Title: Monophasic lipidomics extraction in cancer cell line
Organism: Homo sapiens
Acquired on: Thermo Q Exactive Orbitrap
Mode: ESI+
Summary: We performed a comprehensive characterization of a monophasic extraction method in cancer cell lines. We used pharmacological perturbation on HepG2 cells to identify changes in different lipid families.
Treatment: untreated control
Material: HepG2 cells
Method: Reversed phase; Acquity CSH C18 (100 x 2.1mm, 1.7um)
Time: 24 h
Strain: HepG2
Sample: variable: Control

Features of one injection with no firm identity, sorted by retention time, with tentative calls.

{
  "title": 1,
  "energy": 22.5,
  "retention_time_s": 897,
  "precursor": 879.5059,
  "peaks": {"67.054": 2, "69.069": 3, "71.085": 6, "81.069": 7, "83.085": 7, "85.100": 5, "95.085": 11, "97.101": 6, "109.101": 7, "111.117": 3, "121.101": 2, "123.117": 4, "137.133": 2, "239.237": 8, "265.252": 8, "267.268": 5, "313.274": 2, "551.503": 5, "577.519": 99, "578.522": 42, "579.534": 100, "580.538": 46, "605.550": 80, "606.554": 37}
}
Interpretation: Small ions: 109.101 C8H13+, 97.101 C7H13+, 95.085 C7H11+, 83.085 C6H11+, 81.069 C6H9+, 71.085 C5H11+. The spectrum may be mixed.

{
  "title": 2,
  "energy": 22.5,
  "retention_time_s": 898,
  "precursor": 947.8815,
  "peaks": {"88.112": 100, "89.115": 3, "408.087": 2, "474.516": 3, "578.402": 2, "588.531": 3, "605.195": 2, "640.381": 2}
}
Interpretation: Tentative composition C60H116NO6+. The selected precursor is its M+1 isotope peak. (p = 0.70)

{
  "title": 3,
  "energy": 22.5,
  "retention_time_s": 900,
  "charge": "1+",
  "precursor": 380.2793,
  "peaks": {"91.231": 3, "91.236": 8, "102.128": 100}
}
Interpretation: Tentative composition C22H38NO4+. This scan alone may not settle the call. (p = 0.88).
Assigned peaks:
102.128: C6H16N+
